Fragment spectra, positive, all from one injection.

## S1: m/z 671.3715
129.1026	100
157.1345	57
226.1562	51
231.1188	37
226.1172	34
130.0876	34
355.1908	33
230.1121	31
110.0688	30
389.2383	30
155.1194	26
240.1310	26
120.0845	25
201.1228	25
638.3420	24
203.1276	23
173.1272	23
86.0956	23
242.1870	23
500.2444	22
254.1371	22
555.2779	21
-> Low-mass fragments fit 129.1026 C6H13N2O+, 86.0956 C5H12N+. tR 5.4 min.

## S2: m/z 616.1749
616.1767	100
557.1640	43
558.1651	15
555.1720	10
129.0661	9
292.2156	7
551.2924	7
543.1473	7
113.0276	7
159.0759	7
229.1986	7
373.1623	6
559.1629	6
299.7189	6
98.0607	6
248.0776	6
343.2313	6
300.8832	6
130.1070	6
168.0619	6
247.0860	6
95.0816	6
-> Low-mass fragments fit 159.0759 C6H11N2O3+, 98.0607 C5H8NO+. tR 6.1 min.

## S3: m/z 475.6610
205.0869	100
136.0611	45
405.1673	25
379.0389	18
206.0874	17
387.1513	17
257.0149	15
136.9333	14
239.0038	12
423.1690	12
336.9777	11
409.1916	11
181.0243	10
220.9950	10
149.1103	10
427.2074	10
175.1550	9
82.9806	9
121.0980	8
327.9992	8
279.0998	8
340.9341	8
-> No confident match or formula. tR 6.5 min.

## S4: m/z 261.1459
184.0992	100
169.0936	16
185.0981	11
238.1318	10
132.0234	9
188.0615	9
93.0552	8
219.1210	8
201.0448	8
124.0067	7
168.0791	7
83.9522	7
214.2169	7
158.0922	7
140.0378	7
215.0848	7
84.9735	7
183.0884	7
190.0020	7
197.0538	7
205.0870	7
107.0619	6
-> Best ion formula, uncertain: C14H22NaO3+. This ion alone may not settle the call. Some main peaks are unassigned, so the spectrum may be mixed. tR 6.7 min.

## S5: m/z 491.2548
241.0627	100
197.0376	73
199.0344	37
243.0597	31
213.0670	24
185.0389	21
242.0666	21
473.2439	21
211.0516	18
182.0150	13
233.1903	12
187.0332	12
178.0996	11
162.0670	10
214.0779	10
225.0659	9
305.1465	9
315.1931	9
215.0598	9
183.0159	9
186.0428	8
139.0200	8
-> Losses from the precursor: H2O to 473.2439. Ranked ion formulas (unconfirmed): C24H40N2NaO5S+, score 0.15. tR 6.9 min.

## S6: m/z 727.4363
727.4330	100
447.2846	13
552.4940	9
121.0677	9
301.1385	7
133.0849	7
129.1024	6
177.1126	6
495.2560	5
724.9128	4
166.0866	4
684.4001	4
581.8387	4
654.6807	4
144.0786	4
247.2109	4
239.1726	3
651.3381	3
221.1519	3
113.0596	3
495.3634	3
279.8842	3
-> Low-mass fragments fit 129.1024 C6H13N2O+. tR 7.0 min.

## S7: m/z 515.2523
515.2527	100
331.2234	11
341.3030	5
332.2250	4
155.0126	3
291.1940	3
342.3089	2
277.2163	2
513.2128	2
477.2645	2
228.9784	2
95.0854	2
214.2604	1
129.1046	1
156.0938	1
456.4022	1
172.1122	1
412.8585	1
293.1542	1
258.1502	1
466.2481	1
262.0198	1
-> Low-mass fragments fit 172.1122 C12H14N+, 95.0854 C7H11+. tR 7.4 min.

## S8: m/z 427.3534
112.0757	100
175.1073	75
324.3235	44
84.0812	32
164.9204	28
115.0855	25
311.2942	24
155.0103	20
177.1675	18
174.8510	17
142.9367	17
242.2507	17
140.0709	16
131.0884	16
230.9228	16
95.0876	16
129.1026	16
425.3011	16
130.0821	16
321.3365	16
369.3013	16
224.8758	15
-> Best ion formula, uncertain: C24H47N2O4+. A better scan would help confirm this. tR 7.4 min.

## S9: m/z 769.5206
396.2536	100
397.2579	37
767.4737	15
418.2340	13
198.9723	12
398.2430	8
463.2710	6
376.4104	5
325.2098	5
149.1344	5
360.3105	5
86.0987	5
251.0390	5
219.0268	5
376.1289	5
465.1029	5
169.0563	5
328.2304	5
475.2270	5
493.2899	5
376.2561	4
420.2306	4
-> Ion C40H78N2NaO6S2+, likely [2M+Na]+ of C20H39NO3S; structure open. Class: Carboxylic acids and derivatives. This ion alone may not settle the call. Confidence 0.88. tR 7.7 min.

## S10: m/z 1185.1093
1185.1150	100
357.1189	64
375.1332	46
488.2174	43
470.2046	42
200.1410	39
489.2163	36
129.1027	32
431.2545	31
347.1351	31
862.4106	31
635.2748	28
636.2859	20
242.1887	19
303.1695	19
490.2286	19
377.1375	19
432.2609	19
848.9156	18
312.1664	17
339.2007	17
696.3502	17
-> Low-mass fragments fit 129.1027 C6H13N2O+. tR 7.7 min.

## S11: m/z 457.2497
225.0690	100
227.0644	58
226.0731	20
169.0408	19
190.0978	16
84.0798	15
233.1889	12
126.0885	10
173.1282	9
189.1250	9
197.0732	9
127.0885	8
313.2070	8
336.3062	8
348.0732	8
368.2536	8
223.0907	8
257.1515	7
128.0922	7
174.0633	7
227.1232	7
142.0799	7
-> Low-mass fragments fit 84.0798 C5H10N+. tR 7.9 min.

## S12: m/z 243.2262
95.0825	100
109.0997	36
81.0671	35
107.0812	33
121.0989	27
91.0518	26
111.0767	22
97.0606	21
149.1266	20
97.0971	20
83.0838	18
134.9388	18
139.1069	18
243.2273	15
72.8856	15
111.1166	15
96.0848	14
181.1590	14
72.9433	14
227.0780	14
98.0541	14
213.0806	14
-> Unassigned. tR 8.0 min.

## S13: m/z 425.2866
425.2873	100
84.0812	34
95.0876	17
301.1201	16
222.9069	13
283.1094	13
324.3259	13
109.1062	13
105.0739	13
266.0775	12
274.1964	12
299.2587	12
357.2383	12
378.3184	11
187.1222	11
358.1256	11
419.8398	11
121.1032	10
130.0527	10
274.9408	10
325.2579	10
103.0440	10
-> Low-mass fragments fit 84.0812 C5H10N+. tR 8.2 min.

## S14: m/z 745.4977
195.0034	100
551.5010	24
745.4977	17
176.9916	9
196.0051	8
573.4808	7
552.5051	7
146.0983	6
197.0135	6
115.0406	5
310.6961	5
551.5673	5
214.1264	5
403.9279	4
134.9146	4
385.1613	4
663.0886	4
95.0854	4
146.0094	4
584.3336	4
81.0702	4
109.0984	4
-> Ion C38H75NaO10P+, likely [M+Na]+ of C38H75O10P; structure open. Confidence 0.82. tR 8.2 min.

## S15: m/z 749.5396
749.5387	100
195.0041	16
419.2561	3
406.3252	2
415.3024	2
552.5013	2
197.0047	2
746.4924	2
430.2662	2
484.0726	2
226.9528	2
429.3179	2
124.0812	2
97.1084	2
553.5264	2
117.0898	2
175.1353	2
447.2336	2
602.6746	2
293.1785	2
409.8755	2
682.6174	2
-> No confident match or formula. tR 8.6 min.

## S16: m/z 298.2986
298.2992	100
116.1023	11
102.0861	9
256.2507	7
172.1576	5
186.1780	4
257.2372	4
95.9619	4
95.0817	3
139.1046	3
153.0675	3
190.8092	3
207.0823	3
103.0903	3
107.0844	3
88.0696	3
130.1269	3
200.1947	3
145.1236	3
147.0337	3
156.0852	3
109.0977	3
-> Losses from the precursor: C3H6 to 256.2507. tR 8.7 min.

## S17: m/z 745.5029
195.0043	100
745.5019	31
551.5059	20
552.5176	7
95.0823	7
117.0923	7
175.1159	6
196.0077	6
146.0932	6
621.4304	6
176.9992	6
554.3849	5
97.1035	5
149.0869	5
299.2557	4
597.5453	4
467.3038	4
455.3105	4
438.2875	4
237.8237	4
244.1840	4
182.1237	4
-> Best ion formula, uncertain: C38H75NaO10P+. Class: Glycerophospholipids. Confidence 0.51. tR 9.4 min.

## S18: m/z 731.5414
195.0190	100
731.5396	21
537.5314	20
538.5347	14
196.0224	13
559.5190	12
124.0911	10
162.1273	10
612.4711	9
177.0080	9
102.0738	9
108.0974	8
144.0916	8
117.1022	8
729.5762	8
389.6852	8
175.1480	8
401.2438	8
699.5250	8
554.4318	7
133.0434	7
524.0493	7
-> Low-mass fragments fit 162.1273 C11H16N+, 117.1022 C5H13N2O+. tR 9.4 min.

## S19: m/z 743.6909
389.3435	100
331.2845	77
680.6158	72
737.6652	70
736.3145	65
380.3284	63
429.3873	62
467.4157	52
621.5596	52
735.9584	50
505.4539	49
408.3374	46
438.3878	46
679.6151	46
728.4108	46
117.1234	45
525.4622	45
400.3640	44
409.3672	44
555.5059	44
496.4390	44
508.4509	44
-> Best ion formula, uncertain: C49H91O4+. Some main peaks are unassigned, so the spectrum may be mixed. tR 12.0 min.

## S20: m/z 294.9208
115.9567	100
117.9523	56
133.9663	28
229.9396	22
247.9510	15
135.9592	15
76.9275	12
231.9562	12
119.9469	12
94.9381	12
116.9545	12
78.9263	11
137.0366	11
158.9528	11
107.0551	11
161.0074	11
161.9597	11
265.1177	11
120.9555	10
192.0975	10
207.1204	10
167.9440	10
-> Likely inorganic or metal-containing ion. Confidence 0.65. tR 13.6 min.

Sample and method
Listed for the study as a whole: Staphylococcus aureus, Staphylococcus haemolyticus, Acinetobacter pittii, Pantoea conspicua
Instrument: maXis
Extract: 50% methanol
Material: bacterial isolate extract
Method: C18 reversed phase, positive mode, maXis Impact
Data set: Metabolome vs Metagenome Project
Tags: Bacteria, ISS
